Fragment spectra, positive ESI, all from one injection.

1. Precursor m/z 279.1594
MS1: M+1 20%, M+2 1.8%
Ion at 57.0708, int. 60 "C4H9+"
Ion at 65.0738, int. 36
Ion at 95.0444, int. 39
Ion at 98.9760, int. 155
Ion at 116.9865, int. 132
Ion at 134.9964, int. 54
Ion at 135.0326, int. 42
Ion at 149.0235, int. 999 "C8H5O3+"
Ion at 168.1392, int. 43
Ion at 177.0436, int. 52
Call: Likely formula C16H22O4 ([M+H]+, ion C16H23O4+). Likely class: Benzene and substituted derivatives. RT = 285 s Collision energy 30.
Ranked candidates for C16H22O4 [M+H]+: MEHP, CCCCC(CC)COC(=O)c1ccccc1C(=O)O: 0.30 | Dibutyl phthalate, CCCCOC(=O)c1ccccc1C(=O)OCCCC: 0.08 | Octyl hydrogen phthalate, CCCCCCCCOC(=O)c1ccccc1C(=O)O: 0.06 | Diisobutyl phthalate, CC(C)COC(=O)c1ccccc1C(=O)OCC(C)C: 0.04 | none of these: 0.52

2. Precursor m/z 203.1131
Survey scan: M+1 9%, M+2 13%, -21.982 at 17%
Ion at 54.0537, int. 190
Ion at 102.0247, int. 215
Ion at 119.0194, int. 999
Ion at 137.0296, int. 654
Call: Reads as magnesium adduct ion (MgC8H19O4+). This scan alone may not settle the call. RT = 285 s Collision energy 30.

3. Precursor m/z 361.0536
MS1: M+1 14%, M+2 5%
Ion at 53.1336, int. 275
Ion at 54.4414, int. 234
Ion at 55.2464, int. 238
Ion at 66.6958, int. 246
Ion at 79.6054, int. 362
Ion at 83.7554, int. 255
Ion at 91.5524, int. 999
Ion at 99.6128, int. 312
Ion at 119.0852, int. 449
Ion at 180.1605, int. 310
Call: Ion formula probably C12H18KO10+. This ion alone may not settle the call. Much of the strong signal is not assigned to this ion. RT = 285 s Collision energy 30.

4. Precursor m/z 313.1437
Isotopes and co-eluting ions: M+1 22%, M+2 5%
Ion at 68.8492, int. 200
Ion at 74.0970, int. 225
Ion at 91.0549, int. 999 "C7H7+"
Ion at 91.5539, int. 284
Ion at 149.0238, int. 469 "C8H5O3+"
Call: Likely Benzyl butyl phthalate, CCCCOC(=O)c1ccccc1C(=O)OCc1ccccc1 or a close isomer (C19H20O4, [M+H]+). Likely class: Benzene and substituted derivatives. RT = 285 s Collision energy 30.
Ranked candidates for C19H20O4 [M+H]+: Benzyl butyl phthalate, CCCCOC(=O)c1ccccc1C(=O)OCc1ccccc1: 0.71 | none of these: 0.29

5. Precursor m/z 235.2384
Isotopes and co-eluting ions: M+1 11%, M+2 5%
Ion at 78.2042, int. 37
Ion at 91.5546, int. 214
Ion at 116.2148, int. 37
Ion at 118.1232, int. 999 "C6H16NO+"
Ion at 122.9238, int. 42
Ion at 132.1385, int. 44 "C7H18NO+"
Call: Ion formula probably C12H31N2O2+. This scan alone may not settle the call. RT = 286 s Collision energy 30.

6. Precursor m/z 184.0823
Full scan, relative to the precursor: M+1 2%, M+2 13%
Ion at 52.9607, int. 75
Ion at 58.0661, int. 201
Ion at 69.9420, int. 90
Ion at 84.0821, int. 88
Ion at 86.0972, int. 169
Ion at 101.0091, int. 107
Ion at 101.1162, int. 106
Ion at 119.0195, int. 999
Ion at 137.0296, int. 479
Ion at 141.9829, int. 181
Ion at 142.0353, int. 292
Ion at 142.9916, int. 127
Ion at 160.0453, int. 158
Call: Reads as magnesium adduct ion (MgC7H14NO3+). RT = 288 s Collision energy 30.

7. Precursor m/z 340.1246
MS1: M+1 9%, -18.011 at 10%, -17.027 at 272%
Ion at 88.0348, int. 422
Ion at 90.0437, int. 370
Ion at 161.0448, int. 999 "C6H9O5+"
Call: Ion formula probably C12H22NO10+. This ion alone may not settle the call. RT = 288 s Collision energy 30.

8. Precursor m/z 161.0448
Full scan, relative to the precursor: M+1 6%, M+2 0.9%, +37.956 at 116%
Ion at 55.0553, int. 31
Ion at 56.9976, int. 25
Ion at 67.0187, int. 25
Ion at 68.9145, int. 26
Ion at 69.0344, int. 187 "C4H5O+ (C2H4O4 lost)"
Ion at 73.0292, int. 32
Ion at 83.0705, int. 32
Ion at 83.0861, int. 32
Ion at 97.0293, int. 153 "C5H5O2+ (CH2O2 + H2O lost)"
Ion at 99.0083, int. 55 "C4H3O3+ (C2H6O2 lost)"
Ion at 100.0764, int. 132
Ion at 101.0968, int. 82
Ion at 113.0239, int. 999 "C5H5O3+ (CH4O2 lost)"
Ion at 116.0708, int. 30
Ion at 124.8359, int. 28
Ion at 125.0235, int. 96 "C6H5O3+ (2 H2O lost)"
Ion at 161.0449, int. 36 "C6H9O5+ (precursor)"
Call: Ion formula probably C6H9O5+. RT = 289 s Collision energy 30.
Ranked candidates for C6H8O5 [M+H]+: 2-(1,2-dihydroxyethyl)-4-hydroxy-2H-furan-5-one, O=C1OC(C(O)CO)C=C1O: 0.13 | 2-[(1S)-1,2-dihydroxyethyl]-3-hydroxy-2H-furan-5-one, O=C1C=C(O)C(C(O)CO)O1: 0.05 | none of these: 0.82

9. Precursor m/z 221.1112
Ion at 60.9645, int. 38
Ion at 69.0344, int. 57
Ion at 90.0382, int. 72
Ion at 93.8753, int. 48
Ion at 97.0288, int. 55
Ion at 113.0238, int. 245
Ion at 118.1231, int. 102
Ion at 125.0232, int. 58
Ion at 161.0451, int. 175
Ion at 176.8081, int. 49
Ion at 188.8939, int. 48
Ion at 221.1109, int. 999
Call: Ion formula probably C12H17N2S+. This scan alone may not settle the call. The spectrum may be mixed. RT = 289 s Collision energy 30.

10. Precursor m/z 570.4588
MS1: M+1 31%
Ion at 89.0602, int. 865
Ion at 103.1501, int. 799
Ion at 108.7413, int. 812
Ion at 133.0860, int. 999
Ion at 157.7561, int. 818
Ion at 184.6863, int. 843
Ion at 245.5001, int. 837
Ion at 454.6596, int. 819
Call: Composition C29H64NO9+; not identified further. This scan alone may not settle the call. Much of the strong signal is not assigned to this ion. RT = 289 s Collision energy 30.

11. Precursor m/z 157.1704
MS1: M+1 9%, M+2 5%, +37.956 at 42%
Ion at 65.0776, int. 20
Ion at 82.0381, int. 19
Ion at 101.1078, int. 77 "C5H13N2+ (C4H8 lost)"
Ion at 157.1702, int. 999 "C9H21N2+ (precursor)"
Call: Ion formula probably C9H21N2+. RT = 290 s Collision energy 30.

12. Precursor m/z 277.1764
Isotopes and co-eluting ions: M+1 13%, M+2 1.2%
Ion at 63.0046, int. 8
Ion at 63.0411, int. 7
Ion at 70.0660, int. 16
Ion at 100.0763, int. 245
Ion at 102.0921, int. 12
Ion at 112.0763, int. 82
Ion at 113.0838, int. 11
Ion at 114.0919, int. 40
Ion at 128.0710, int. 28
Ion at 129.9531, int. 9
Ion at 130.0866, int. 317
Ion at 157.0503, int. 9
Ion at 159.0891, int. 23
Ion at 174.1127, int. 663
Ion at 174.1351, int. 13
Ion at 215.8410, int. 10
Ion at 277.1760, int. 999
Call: No confident match or formula. RT = 290 s Collision energy 30.

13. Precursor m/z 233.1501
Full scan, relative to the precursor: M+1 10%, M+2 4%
Ion at 108.9036, int. 51
Ion at 113.0838, int. 139
Ion at 114.0914, int. 49 "C6H12NO+"
Ion at 130.0865, int. 999 "C6H12NO2+"
Ion at 233.1492, int. 344 "C10H21N2O4+ (precursor)"
Call: Likely formula C10H20N2O4 ([M+H]+, ion C10H21N2O4+). RT = 290 s Collision energy 30.
Ranked candidates for C10H20N2O4 [M+H]+: [O-][N+]1(CC[N+]2([O-])CCOCC2)CCOCC1 (in silico): 0.12 | none of these: 0.88

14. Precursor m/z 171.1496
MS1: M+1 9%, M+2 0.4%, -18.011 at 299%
Ion at 55.0554, int. 24 "C4H7+"
Ion at 57.9676, int. 21
Ion at 72.0454, int. 315 "C3H6NO+ (C6H13N lost)"
Ion at 82.8889, int. 25
Ion at 83.0861, int. 65 "C6H11+ (C3H8N2O lost)"
Ion at 89.0718, int. 587 "C3H9N2O+ (C6H10 lost)"
Ion at 111.0819, int. 23
Ion at 171.1494, int. 999 "C9H19N2O+ (precursor)"
Call: Likely formula C9H18N2O ([M+H]+, ion C9H19N2O+). RT = 291 s Collision energy 30.
Ranked candidates for C9H18N2O [M+H]+: 3-Cyclohexyl-1,1-dimethylurea, CN(C)C(=O)NC1CCCCC1: 0.28 | none of these: 0.72

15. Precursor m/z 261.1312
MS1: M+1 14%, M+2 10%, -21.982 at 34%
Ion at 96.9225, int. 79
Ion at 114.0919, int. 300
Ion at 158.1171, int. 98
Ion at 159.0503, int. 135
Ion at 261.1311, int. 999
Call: Ion formula probably C10H22NaO6+. This ion alone may not settle the call. RT = 292 s Collision energy 30.

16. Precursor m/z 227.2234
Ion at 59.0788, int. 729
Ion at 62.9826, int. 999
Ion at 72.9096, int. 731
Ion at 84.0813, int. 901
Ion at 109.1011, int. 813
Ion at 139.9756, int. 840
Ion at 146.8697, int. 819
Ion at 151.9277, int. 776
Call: Composition C12H27N4+; not identified further. This scan alone may not settle the call. Much of the strong signal is not assigned to this ion. The spectrum may be mixed. RT = 292 s Collision energy 30.

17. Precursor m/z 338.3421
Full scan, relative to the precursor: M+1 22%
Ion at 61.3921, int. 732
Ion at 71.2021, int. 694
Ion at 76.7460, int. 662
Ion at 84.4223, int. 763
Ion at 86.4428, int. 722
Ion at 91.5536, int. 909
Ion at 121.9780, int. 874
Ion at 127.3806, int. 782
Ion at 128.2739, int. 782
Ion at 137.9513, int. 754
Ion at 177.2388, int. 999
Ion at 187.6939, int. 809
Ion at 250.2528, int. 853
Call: Composition C22H44NO+; not identified further. This scan alone may not settle the call. Much of the strong signal is not assigned to this ion. RT = 293 s Collision energy 30.

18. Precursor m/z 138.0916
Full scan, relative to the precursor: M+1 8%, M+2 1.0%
Ion at 53.9598, int. 8
Ion at 65.9511, int. 9
Ion at 82.0660, int. 12 "C5H8N+ (C3H4O lost)"
Ion at 94.0661, int. 10 "C6H8N+ (C2H4O lost)"
Ion at 138.0915, int. 999 "C8H12NO+ (precursor)"
Call: Ion formula probably C8H12NO+. RT = 293 s Collision energy 30.
Ranked candidates for C8H11NO [M+H]+: CC1C(=O)C2C1C=CN2C (in silico): 0.06 | 4-(3H-pyrrol-5-yl)butanal, O=CCCCC1=CCC=N1: 0.04 | none of these: 0.90

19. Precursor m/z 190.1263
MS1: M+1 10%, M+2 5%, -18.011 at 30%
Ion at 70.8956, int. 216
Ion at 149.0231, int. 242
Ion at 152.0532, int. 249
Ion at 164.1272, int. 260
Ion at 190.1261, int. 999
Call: Ion formula probably C9H20NOS+. RT = 293 s Collision energy 30.

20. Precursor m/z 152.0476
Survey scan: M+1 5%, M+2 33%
Ion at 51.9003, int. 29
Ion at 58.0660, int. 112 "C3H8N+ (C3H3KO lost)"
Ion at 59.0740, int. 195
Ion at 152.0474, int. 999 "C6H11KNO+ (precursor)"
Call: Ion formula probably C6H11KNO+. This ion alone may not settle the call. RT = 293 s Collision energy 30.

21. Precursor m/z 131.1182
Ion at 57.0707, int. 63 "C4H9+ (C2H6N2O lost)"
Ion at 58.0743, int. 55
Ion at 74.0971, int. 60 "C4H12N+ (C2H3NO lost)"
Ion at 75.1007, int. 59
Ion at 86.0963, int. 34 "C5H12N+ (CH3NO lost)"
Ion at 88.0762, int. 41 "C4H10NO+ (C2H5N lost)"
Ion at 98.0716, int. 32
Ion at 131.1181, int. 999 "C6H15N2O+ (precursor)"
Call: Likely formula C6H14N2O ([M+H]+, ion C6H15N2O+). The spectrum may be mixed. RT = 293 s Collision energy 30.

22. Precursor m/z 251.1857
Ion at 55.9906, int. 148
Ion at 58.9989, int. 152
Ion at 59.0502, int. 999 "C3H7O+"
Ion at 117.0920, int. 178 "C6H13O2+"
Ion at 149.0228, int. 179
Call: [M+H]+ of C12H26O5; best candidate, uncertain: Tetrapropylene glycol, CC(O)COC(C)COC(C)COC(C)CO. Likely class: Organooxygen compounds. The spectrum may be mixed. RT = 294 s Collision energy 30.
Ranked candidates for C12H26O5 [M+H]+: Tetrapropylene glycol, CC(O)COC(C)COC(C)COC(C)CO: 0.69 | none of these: 0.31

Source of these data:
Species: Homo sapiens
Instrument: Thermo Q Exactive Orbitrap
Clinical group: healthy control
Method: reversed-phase C18, positive mode
Extract: methanol
Material: whole blood
Run details: chromatography: Reversed phase; Phenomenex Kinetex C18 (30 x 2.1mm,1.7um); sample source: Whole blood
Project: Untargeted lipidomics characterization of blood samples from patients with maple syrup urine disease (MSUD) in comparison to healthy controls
